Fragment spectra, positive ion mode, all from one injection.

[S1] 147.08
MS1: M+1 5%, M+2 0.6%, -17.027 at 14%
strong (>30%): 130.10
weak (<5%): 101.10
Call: Tentative composition C5H11N2O3+. tR 5.7 min. CE 35.

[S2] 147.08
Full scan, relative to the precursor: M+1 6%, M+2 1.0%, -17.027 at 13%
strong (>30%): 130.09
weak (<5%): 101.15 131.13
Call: Tentative composition C5H11N2O3+. Another ion of the same compound would help confirm this. tR 5.7 min. CE 35.

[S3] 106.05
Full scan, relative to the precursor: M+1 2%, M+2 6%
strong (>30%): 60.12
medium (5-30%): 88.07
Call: The ion is C3H8NO3+. This scan alone may not settle the call. tR 5.7 min. CE 35.

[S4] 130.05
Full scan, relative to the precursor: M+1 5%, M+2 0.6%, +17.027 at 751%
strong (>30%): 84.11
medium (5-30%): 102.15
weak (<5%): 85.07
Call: Tentative composition C5H8NO3+. This scan alone may not settle the call. tR 5.7 min. CE 35.

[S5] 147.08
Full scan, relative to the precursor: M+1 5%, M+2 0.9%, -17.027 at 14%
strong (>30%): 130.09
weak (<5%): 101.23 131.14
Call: Tentative composition C5H11N2O3+. Another ion of the same compound would help confirm this. tR 5.7 min. CE 35.

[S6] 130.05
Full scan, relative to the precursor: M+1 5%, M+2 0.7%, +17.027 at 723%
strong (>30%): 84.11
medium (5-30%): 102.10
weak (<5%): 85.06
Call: Tentative composition C5H8NO3+. Another ion of the same compound would help confirm this. tR 5.7 min. CE 35.

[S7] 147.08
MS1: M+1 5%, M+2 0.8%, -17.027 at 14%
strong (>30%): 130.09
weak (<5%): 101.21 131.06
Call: Tentative composition C5H11N2O3+. Another ion of the same compound would help confirm this. tR 5.8 min. CE 35.

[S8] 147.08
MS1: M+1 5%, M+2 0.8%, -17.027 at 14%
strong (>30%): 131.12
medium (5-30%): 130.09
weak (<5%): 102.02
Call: Tentative composition C5H11N2O3+. This scan alone may not settle the call. tR 5.8 min. CE 35.

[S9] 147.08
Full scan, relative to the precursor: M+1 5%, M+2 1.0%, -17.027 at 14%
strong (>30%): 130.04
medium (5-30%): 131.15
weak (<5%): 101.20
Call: Tentative composition C5H11N2O3+. Another ion of the same compound would help confirm this. tR 5.8 min. CE 35.

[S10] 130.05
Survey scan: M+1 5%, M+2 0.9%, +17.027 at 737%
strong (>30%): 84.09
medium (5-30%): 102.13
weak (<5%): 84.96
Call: Tentative composition C5H8NO3+. Another ion of the same compound would help confirm this. tR 5.8 min. CE 35.

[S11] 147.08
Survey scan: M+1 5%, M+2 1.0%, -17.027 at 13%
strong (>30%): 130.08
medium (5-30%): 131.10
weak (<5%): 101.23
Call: The ion is C5H11N2O3+. This scan alone may not settle the call. tR 5.8 min. CE 35.

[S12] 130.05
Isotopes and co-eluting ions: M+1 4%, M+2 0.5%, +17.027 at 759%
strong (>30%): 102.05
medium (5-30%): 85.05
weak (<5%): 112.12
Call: Tentative composition C5H8NO3+. tR 5.8 min. CE 35.

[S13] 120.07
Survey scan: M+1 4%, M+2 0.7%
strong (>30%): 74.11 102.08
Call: Tentative composition C4H10NO3+. This scan alone may not settle the call. tR 5.8 min. CE 35.

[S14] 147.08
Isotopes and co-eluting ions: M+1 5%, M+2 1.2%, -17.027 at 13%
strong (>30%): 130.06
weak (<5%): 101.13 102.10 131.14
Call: Tentative composition C5H11N2O3+. This scan alone may not settle the call. tR 5.8 min. CE 35.

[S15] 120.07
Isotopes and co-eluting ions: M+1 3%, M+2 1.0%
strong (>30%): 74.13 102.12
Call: Tentative composition C4H10NO3+. This scan alone may not settle the call. tR 5.8 min. CE 35.

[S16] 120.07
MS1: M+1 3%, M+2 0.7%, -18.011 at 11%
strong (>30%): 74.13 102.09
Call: Tentative composition C4H10NO3+. This scan alone may not settle the call. tR 5.9 min. CE 35.

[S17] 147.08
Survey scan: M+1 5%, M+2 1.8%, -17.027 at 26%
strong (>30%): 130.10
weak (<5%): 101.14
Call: Tentative composition C5H11N2O3+. tR 5.9 min. CE 35.

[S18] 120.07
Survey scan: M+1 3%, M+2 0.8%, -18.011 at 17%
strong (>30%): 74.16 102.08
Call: Tentative composition C4H10NO3+. This scan alone may not settle the call. tR 5.9 min. CE 35.

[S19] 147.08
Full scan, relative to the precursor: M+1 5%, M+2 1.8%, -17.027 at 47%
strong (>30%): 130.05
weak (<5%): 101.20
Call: Tentative composition C5H11N2O3+. This scan alone may not settle the call. tR 5.9 min. CE 35.

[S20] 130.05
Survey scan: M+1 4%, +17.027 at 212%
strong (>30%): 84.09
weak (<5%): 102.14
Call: Tentative composition C5H8NO3+. This scan alone may not settle the call. tR 5.9 min. CE 35.

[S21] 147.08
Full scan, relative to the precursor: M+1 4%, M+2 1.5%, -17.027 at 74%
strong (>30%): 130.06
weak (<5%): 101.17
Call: Tentative composition C5H11N2O3+. This scan alone may not settle the call. tR 6.0 min. CE 35.

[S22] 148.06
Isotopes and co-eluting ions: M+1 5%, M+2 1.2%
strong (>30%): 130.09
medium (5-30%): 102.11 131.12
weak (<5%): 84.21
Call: Tentative composition C5H10NO4+. This scan alone may not settle the call. tR 6.0 min. CE 35.

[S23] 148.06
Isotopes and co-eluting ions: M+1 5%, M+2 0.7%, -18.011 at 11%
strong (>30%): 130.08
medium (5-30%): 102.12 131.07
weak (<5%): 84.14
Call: Tentative composition C5H10NO4+. This scan alone may not settle the call. tR 6.1 min. CE 35.

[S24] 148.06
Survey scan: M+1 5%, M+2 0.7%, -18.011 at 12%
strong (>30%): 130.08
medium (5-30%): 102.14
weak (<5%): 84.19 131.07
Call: Tentative composition C5H10NO4+. This scan alone may not settle the call. tR 6.1 min. CE 35.

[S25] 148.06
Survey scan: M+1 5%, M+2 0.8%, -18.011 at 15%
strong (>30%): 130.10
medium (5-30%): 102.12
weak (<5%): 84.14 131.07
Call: Tentative composition C5H10NO4+. This scan alone may not settle the call. tR 6.1 min. CE 35.

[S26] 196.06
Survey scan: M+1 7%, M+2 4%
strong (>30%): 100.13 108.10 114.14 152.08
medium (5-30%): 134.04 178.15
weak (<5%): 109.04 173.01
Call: Tentative composition C6H14NO4S+. tR 6.6 min. CE 35.

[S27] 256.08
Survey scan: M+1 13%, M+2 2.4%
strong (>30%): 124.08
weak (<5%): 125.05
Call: The ion is C11H14NO6+. This scan alone may not settle the call. tR 7.0 min. CE 35.

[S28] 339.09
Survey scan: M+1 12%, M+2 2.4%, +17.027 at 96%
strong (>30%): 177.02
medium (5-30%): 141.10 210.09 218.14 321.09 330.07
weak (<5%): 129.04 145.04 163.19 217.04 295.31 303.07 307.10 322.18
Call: Tentative composition C12H19O11+. This scan alone may not settle the call. tR 7.0 min. CE 35.

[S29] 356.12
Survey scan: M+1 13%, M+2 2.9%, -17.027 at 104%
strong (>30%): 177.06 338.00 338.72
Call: Tentative composition C12H22NO11+. Another ion of the same compound would help confirm this. tR 7.0 min. CE 35.

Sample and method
Listed for the study as a whole: Physcomitrium patens, blank sample
MS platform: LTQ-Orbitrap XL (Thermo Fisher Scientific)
Sample metadata: strain: Gransden; treatment: 18O treatment; organism: Physcomitrium patens; tissue: gametophore
Study: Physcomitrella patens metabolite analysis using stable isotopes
